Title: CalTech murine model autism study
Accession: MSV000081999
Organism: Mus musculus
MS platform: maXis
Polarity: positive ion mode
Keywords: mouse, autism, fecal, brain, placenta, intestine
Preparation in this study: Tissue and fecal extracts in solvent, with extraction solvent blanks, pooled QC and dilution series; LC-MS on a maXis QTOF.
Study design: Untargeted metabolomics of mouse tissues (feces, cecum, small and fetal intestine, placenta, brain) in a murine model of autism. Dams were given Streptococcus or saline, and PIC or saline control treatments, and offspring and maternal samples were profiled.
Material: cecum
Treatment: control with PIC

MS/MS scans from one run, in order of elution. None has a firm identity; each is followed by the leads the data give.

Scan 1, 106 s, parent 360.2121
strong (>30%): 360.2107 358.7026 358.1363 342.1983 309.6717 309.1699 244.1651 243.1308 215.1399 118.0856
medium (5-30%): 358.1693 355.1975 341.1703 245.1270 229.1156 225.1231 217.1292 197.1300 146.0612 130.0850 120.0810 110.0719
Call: Ion formula probably C16H30N3O6+.

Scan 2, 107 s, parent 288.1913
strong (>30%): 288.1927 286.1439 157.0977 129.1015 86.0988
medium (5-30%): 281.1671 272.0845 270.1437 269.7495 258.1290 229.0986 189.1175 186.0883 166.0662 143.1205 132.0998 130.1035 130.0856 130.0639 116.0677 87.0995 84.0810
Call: C13H26N3O4+; most likely C13H25N3O4 as [M+H]+. No structure assigned.

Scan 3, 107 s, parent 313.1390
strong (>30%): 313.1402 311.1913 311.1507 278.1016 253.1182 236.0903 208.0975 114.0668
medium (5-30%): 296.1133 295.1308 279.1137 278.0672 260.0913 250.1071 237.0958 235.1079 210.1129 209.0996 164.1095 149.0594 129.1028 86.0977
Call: Precursor loses NH3 to 296.1133, H2O + NH3 to 278.1016, C2H4O2 to 253.1182. Ion formula probably C14H21N2O6+. (p = 0.80)

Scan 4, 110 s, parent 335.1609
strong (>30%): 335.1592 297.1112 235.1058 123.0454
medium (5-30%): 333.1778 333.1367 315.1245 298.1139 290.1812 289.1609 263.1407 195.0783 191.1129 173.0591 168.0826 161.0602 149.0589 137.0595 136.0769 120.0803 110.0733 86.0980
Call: By mass alone: 136.0769 C8H10NO+. Possible markers: 136.0769 (tyrosine immonium).

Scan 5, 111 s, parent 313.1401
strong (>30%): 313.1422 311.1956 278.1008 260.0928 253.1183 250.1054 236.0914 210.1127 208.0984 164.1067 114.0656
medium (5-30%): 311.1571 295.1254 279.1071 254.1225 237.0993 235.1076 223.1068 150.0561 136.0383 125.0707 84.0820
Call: Precursor loses C2H4O2 to 253.1183. Ion formula probably C14H21N2O6+. (p = 0.80)

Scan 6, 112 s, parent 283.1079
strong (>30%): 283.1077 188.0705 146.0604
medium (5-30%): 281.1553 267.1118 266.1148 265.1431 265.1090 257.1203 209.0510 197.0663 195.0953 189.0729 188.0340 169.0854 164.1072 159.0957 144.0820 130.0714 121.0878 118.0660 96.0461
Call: C16H15N2O3+; most likely C16H14N2O3 as [M+H]+. No structure assigned. (p = 0.83)

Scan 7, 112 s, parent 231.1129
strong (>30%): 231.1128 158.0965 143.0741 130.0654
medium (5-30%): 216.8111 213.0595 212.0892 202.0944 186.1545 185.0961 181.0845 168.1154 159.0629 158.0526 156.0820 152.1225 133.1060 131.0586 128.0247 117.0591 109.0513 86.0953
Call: Precursor loses C2H5NO2 to 156.0820. C13H15N2O2+; most likely C13H14N2O2 as [M+H]+. No structure assigned.

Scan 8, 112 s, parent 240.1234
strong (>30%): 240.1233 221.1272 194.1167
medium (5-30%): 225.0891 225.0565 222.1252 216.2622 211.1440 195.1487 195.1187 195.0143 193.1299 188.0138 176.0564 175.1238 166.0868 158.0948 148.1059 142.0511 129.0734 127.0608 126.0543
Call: Precursor loses CH2O2 to 194.1167. Ion formula probably C12H18NO4+.

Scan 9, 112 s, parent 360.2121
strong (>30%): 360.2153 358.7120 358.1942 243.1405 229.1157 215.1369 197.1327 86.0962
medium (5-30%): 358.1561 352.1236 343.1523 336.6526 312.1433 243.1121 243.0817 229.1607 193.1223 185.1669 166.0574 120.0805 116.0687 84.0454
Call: Composition C16H30N3O6+; not identified further. This scan alone may not settle the call.

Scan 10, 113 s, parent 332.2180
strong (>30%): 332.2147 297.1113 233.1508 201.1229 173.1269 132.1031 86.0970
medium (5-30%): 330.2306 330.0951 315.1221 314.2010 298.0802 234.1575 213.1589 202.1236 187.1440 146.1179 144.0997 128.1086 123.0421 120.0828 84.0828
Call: By mass alone: 132.1031 C6H14NO2+, 86.0970 C5H12N+. Possible markers: 86.0970 (leucine or isoleucine immonium).

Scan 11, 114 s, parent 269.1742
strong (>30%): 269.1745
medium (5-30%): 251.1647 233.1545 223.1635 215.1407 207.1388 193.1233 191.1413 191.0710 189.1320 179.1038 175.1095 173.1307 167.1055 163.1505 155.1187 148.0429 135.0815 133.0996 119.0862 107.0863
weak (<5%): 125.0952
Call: Precursor loses H2O to 251.1647, 2 H2O to 233.1545. By mass alone: 135.0815 C9H11O+, 119.0862 C9H11+, 107.0863 C8H11+.

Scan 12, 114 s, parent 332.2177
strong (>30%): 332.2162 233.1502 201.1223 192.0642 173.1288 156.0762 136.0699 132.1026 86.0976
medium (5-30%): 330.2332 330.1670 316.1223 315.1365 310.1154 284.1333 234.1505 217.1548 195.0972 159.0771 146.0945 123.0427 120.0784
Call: Ion formula probably C15H30N3O5+. (p = 0.83).
Chance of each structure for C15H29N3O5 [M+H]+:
  Ser-Ile-Ile, CCC(C)C(NC(=O)C(NC(=O)C(N)CO)C(C)CC)C(=O)O, p=14%
  Ser-Leu-Leu, CC(C)CC(NC(=O)C(CC(C)C)NC(=O)C(N)CO)C(=O)O, p=12%
  Ser-Ile-Leu, CCC(C)C(NC(=O)C(N)CO)C(=O)NC(CC(C)C)C(=O)O, p=7%
  Ser-Leu-Ile, CCC(C)C(NC(=O)C(CC(C)C)NC(=O)C(N)CO)C(=O)O, p=5%
  other, p=62%

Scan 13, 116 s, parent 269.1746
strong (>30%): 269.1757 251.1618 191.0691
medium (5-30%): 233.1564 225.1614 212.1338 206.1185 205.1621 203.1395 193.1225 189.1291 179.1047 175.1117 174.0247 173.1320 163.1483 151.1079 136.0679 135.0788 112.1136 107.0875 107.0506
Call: Ion formula probably C15H25O4+. This scan alone may not settle the call.

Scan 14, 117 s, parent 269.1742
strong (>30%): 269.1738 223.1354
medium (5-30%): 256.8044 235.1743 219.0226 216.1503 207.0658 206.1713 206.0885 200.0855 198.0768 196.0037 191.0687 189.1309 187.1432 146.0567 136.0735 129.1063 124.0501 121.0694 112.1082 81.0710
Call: Composition C15H25O4+; not identified further. This scan alone may not settle the call. Much of the strong signal is not assigned to this ion.

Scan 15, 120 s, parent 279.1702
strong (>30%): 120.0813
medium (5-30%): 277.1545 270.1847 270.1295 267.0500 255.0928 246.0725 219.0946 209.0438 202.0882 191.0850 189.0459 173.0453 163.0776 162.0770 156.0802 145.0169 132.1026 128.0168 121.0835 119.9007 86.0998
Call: By mass alone: 132.1026 C6H14NO2+, 120.0813 C8H10N+. Possible markers: 120.0813 (phenylalanine immonium). Ranked ion formulas (unconfirmed): C15H23N2O3+, score 0.23. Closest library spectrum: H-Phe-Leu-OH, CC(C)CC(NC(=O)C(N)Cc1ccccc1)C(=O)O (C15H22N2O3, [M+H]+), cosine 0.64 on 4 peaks; too weak to name it.

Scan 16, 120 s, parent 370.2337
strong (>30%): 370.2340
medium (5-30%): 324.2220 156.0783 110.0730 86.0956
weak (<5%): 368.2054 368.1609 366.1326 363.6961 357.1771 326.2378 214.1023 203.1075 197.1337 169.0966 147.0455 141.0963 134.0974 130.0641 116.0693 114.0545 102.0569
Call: By mass alone: 134.0974 C9H12N+, 116.0693 C5H10NO2+, 86.0956 C5H12N+. Possible markers: 86.0956 (leucine or isoleucine immonium).

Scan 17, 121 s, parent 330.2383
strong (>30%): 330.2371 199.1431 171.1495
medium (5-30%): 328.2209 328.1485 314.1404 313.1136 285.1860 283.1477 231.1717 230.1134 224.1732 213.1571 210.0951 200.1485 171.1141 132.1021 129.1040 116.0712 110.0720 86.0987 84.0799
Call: C16H32N3O4+; most likely C16H31N3O4 as [M+H]+. No structure assigned. (p = 0.83)

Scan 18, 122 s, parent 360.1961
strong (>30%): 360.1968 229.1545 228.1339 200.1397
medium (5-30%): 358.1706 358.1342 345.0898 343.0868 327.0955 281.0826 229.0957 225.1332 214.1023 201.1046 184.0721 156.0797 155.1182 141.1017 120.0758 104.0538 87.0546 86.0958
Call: By mass alone: 87.0546 C3H7N2O+, 86.0958 C5H12N+.

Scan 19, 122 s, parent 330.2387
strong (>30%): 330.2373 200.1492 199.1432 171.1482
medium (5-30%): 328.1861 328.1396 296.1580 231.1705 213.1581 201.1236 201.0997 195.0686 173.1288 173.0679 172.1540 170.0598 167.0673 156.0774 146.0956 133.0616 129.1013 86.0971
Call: Ion formula probably C16H32N3O4+. (p = 0.58)

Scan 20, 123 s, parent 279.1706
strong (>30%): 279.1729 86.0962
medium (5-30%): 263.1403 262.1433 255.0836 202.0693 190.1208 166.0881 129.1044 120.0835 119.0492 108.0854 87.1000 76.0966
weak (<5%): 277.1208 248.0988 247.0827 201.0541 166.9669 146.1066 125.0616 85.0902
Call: By mass alone: 86.0962 C5H12N+. Possible markers: 86.0962 (leucine or isoleucine immonium). Ranked ion formulas (unconfirmed): C15H23N2O3+, score 0.52. If right, neutral C15H22N2O3, [M+H]+.

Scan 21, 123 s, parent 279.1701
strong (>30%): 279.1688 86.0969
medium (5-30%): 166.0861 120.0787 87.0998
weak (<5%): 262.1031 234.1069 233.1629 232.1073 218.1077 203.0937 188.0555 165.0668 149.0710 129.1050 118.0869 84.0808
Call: [M+H]+ of C15H22N2O3; probably H-Ile-Phe, CCC(C)C(N)C(=O)NC(Cc1ccccc1)C(=O)O or a near isomer. (p = 0.70).
Chance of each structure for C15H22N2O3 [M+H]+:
  H-Ile-Phe, CCC(C)C(N)C(=O)NC(Cc1ccccc1)C(=O)O, p=34%
  H-Leu-Phe-OH, CC(C)CC(N)C(=O)NC(Cc1ccccc1)C(=O)O, p=22%
  other, p=44%

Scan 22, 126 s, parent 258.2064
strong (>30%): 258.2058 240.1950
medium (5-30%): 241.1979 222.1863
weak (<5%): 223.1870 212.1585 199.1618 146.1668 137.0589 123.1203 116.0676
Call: Precursor loses H2O to 240.1950, 2 H2O to 222.1863. C14H28NO3+; most likely C14H27NO3 as [M+H]+. No structure assigned. This scan alone may not settle the call. (p = 0.83)
